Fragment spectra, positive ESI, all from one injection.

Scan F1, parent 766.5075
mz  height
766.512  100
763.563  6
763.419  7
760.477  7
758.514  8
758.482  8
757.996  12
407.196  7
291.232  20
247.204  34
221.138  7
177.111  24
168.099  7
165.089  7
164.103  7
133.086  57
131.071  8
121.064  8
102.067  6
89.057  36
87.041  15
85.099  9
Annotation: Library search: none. No confident formula. Fragments with one fitting formula: 133.086 C6H13O3+, 131.071 C6H11O3+. Often a marker: 133.086 (polyethylene glycol unit); isomers are possible. RT = 371 s

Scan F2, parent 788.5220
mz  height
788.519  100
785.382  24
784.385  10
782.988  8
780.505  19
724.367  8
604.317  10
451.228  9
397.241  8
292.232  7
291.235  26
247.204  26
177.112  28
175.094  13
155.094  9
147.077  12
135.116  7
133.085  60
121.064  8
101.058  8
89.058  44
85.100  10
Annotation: Ion formula probably C45H75NO8P+. This spectrum alone may not be enough to confirm it. RT = 371 s

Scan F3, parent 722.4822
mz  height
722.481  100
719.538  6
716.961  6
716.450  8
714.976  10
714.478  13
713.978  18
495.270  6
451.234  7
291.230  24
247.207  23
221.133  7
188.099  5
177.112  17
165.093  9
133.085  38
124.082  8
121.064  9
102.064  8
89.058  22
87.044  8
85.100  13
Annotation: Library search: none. No confident formula. Fragments with one fitting formula: 87.044 C4H7O2+, 85.100 C6H13+. RT = 372 s

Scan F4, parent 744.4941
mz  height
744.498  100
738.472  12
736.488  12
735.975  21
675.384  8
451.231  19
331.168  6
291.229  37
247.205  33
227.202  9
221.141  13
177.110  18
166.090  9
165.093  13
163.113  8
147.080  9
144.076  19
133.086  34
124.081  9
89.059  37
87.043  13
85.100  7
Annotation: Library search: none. No confident formula. Fragments with one fitting formula: 144.076 C5H10N3O2+, 133.086 C6H13O3+, 89.059 C4H9O2+, 85.100 C6H13+. Often a marker: 133.086 (polyethylene glycol unit), 89.059 (polyethylene glycol unit); isomers are possible. RT = 372 s

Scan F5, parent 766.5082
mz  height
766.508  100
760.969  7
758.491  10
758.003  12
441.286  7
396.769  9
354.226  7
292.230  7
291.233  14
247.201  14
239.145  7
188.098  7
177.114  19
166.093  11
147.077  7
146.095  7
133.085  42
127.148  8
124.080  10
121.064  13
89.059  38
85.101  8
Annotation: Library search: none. No confident formula. Fragments with one fitting formula: 127.148 C9H19+, 89.059 C4H9O2+, 85.101 C6H13+. Often a marker: 89.059 (polyethylene glycol unit); isomers are possible. RT = 373 s

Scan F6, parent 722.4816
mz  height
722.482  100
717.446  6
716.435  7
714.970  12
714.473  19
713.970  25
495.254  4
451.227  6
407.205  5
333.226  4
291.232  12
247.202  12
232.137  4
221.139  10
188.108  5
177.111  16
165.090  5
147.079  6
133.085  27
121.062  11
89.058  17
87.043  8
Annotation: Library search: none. No confident formula. Fragments with one fitting formula: 87.043 C4H7O2+. RT = 373 s

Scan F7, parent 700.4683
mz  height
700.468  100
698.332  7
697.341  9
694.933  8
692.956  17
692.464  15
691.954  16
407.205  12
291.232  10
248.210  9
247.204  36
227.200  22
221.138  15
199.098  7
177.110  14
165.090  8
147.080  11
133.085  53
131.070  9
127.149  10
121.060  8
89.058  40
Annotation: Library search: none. No confident formula. Fragments with one fitting formula: 131.070 C6H11O3+, 127.149 C9H19+. RT = 373 s

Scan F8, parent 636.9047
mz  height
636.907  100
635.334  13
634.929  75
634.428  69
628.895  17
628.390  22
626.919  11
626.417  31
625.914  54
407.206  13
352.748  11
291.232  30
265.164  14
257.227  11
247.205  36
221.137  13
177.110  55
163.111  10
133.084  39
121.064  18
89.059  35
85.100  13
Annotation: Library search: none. No confident formula. Fragments with one fitting formula: 89.059 C4H9O2+, 85.100 C6H13+. Often a marker: 89.059 (polyethylene glycol unit); isomers are possible. RT = 374 s

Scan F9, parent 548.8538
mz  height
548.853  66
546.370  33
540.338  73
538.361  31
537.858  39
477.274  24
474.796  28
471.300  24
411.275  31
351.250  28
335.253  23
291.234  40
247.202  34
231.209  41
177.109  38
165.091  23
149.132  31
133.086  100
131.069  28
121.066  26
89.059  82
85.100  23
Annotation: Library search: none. No confident formula. Fragments with one fitting formula: 149.132 C11H17+, 133.086 C6H13O3+, 89.059 C4H9O2+. Often a marker: 133.086 (polyethylene glycol unit), 89.059 (polyethylene glycol unit); isomers are possible. RT = 377 s

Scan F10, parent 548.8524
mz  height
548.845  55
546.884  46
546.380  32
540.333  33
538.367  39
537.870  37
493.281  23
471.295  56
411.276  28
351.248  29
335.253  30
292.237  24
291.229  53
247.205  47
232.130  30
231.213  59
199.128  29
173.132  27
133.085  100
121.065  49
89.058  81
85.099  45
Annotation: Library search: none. No confident formula. Fragments with one fitting formula: 173.132 C13H17+, 121.065 C8H9O+. RT = 377 s

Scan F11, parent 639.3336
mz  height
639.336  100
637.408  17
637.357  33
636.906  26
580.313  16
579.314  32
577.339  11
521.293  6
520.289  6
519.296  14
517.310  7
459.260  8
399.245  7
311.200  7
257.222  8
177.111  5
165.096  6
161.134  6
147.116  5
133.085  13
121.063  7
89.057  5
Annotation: Ion formula probably C31H52NaO12+. A better scan would help confirm this. RT = 378 s

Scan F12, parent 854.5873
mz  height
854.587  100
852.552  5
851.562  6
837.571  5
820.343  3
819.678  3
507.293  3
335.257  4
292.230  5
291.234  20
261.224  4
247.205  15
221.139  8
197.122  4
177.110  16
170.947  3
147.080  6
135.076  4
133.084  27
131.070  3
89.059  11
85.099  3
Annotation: Ion formula probably C43H84NO15+. A better scan would help confirm this. RT = 379 s

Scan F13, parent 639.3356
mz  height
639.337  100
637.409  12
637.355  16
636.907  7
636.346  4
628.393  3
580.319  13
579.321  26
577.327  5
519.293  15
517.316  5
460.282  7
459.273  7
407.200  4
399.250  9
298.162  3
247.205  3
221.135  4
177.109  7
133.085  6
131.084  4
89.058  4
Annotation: Ion formula probably C31H52NaO12+. A better scan would help confirm this. RT = 379 s

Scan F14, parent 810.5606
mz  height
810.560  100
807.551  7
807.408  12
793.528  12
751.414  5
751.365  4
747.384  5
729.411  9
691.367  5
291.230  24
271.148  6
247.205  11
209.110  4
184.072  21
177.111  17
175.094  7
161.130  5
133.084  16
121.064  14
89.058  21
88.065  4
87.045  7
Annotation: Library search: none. No confident formula. Fragments with one fitting formula: 87.045 C4H7O2+. RT = 379 s

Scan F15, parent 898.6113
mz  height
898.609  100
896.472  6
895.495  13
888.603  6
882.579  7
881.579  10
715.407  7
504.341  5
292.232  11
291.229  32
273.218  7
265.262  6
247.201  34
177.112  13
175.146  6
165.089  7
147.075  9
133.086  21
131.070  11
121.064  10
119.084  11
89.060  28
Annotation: Ion formula probably C45H88NO16+. A better scan would help confirm this. RT = 379 s

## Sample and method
Organism or sample type: Homo sapiens
Mass spectrometer: maXis impact HD
Study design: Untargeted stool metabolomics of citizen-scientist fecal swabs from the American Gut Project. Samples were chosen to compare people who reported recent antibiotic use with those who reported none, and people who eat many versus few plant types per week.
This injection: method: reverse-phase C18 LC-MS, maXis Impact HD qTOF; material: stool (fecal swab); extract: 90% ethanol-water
Study: American Gut Phase 1 - Metabolomics
Repository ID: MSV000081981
